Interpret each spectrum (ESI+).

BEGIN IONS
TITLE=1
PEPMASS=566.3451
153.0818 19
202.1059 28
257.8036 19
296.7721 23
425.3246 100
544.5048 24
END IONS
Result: Composition C27H53NO9P+; not identified further. This scan alone may not settle the call. Confidence 0.96. Retention time: 247 s. Energy setting: 30.
Fragment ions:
m/z 425.3246 C25H45O5+

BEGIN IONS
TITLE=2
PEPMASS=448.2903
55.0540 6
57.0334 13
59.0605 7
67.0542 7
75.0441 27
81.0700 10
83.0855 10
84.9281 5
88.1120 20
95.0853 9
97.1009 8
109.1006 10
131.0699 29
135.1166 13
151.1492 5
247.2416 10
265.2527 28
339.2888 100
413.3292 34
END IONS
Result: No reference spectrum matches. No confident formula. Low-mass fragments fit 135.1166 C10H15+, 131.0699 C6H11O3+, 109.1006 C8H13+, 97.1009 C7H13+, 95.0853 C7H11+, 88.1120 C5H14N+, 83.0855 C6H11+, 81.0700 C6H9+, 75.0441 C3H7O2+, 67.0542 C5H7+, 59.0605 C2H7N2+, 57.0334 C3H5O+, 55.0540 C4H7+. The spectrum may be mixed. Retention time: 247 s. Energy setting: 30.

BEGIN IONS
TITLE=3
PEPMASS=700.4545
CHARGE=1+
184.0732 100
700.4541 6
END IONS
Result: Likely the lipid PS 31:2 (C37H68NO10P, [M+H-H2O]+). This scan alone may not settle the call. Confidence 0.77. Retention time: 248 s. Energy setting: 30.
Fragment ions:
m/z 700.4541 C37H67NO9P+ (precursor)
m/z 184.0732 C5H15NO4P+

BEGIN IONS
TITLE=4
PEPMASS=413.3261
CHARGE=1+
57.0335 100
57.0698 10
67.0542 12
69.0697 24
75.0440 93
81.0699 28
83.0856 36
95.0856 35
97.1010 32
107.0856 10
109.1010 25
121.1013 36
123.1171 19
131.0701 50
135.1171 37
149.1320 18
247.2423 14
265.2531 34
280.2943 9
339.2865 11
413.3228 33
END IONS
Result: Likely formula C24H44O5 ([M+H]+, ion C24H45O5+). Confidence 0.71. Retention time: 248 s. Energy setting: 30.
Fragment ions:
m/z 413.3228 C24H45O5+ (precursor)
m/z 247.2423 C18H31+
m/z 149.1320 C11H17+
m/z 135.1171 C10H15+
m/z 131.0701 C6H11O3+
m/z 123.1171 C9H15+
m/z 121.1013 C9H13+
m/z 109.1010 C8H13+
m/z 107.0856 C8H11+
m/z 97.1010 C7H13+
m/z 95.0856 C7H11+
m/z 83.0856 C6H11+
m/z 81.0699 C6H9+
m/z 75.0440 C3H7O2+
m/z 69.0697 C5H9+
m/z 67.0542 C5H7+
m/z 57.0698 C4H9+
m/z 57.0335 C3H5O+

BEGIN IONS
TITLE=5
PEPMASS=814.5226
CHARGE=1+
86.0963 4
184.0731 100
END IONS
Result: Best ion formula, uncertain: C43H77NO11P+. Confidence 0.68. Retention time: 248 s. Energy setting: 30.
Fragment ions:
m/z 184.0731 C5H15NO4P+
m/z 86.0963 C5H12N+

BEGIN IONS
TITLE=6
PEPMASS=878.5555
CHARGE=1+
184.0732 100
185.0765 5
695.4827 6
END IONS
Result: Best ion formula, uncertain: C48H81NO11P+. Confidence 0.58. Retention time: 248 s. Energy setting: 30.
Fragment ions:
m/z 695.4827 C36H72O10P+
m/z 184.0732 C5H15NO4P+

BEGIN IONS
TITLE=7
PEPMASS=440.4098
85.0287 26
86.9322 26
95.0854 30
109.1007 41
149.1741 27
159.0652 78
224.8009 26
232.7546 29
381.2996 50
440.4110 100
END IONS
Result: Best ion formula, uncertain: C27H54NO3+. Another ion of the same compound would help confirm this. Some main peaks are unassigned, so the spectrum may be mixed. Retention time: 248 s. Energy setting: 30.

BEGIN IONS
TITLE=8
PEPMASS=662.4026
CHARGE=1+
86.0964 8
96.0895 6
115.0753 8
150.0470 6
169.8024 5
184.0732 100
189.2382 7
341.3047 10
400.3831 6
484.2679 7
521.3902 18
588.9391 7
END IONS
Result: Best ion formula, uncertain: C33H61NO10P+. Confidence 0.63. Retention time: 248 s. Energy setting: 30.
Fragment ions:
m/z 341.3047 C21H41O3+
m/z 184.0732 C5H15NO4P+
m/z 115.0753 C6H11O2+
m/z 86.0964 C5H12N+

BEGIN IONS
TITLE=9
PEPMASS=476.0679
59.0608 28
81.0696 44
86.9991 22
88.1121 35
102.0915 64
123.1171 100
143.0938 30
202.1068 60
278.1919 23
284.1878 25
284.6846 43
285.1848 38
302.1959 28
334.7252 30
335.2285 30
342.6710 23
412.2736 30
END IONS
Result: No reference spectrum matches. No confident formula. Low-mass fragments fit 102.0915 C5H12NO+, 88.1121 C5H14N+, 81.0696 C6H9+. The spectrum may be mixed. Retention time: 248 s. Energy setting: 30.

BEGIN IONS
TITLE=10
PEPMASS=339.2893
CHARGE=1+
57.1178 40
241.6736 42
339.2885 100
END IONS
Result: Best ion formula, uncertain: C21H39O3+. This scan alone may not settle the call. The spectrum may be mixed. Retention time: 249 s. Energy setting: 30.

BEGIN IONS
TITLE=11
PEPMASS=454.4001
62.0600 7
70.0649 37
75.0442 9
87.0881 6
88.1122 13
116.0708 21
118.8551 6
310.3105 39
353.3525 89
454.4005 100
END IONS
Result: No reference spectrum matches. Tentative formulas, best first: C26H52N3O3+ (score 0.92, explains 88%). If right, neutral C26H51N3O3, [M+H]+. Assuming C26H52N3O3+: assigned ions: 353.3525 C22H45N2O+, 310.3105 C20H40NO+, 116.0708 C5H10NO2+, 88.1122 C5H14N+, 75.0442 C3H7O2+, 70.0649 C4H8N+, 62.0600 C2H8NO+. The spectrum may be mixed. Retention time: 249 s. Energy setting: 30.

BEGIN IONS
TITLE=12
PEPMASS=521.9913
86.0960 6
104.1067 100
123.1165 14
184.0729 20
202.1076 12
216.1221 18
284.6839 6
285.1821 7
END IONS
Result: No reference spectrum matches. No confident formula. Low-mass fragments fit 123.1165 C9H15+, 104.1067 C5H14NO+, 86.0960 C5H12N+. Commonly read as 104.1067 (choline), though other structures fit. The spectrum may be mixed. Retention time: 249 s. Energy setting: 30.

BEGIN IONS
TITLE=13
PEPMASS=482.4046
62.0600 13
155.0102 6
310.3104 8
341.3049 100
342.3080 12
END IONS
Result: Composition C25H56NO7+; not identified further. This scan alone may not settle the call. Some main peaks are unassigned, so the spectrum may be mixed. The spectrum may be mixed. Retention time: 250 s. Energy setting: 30.

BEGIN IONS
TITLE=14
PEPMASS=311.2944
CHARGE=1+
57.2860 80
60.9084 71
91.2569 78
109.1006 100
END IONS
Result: Best ion formula, uncertain: C20H39O2+. This scan alone may not settle the call. Some main peaks are unassigned, so the spectrum may be mixed. The spectrum may be mixed. Retention time: 250 s. Energy setting: 30.

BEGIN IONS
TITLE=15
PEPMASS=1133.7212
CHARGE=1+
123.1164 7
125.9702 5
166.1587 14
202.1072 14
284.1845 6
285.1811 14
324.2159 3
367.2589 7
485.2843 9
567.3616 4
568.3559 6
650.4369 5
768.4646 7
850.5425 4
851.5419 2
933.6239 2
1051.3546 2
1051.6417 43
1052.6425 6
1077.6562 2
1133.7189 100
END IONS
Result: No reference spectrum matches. No confident formula. Low-mass fragments fit 166.1587 C11H20N+, 123.1164 C9H15+. Retention time: 250 s. Energy setting: 30.

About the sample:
Source: Caenorhabditis elegans
Mass spectrometer: Thermo Orbitrap ID-X Tribrid
Run details: medium: NGM plates with OP50, 51 mM NaCl; genotype: wild type; material: whole worms (day 1 adults); method: positive mode lipidomics, C18; time: day 1 adult; chromatography: Reversed phase; Thermo Accucore Vanquish C18+ UHPLC (100 x 2.1mm, 1.5um)
Project: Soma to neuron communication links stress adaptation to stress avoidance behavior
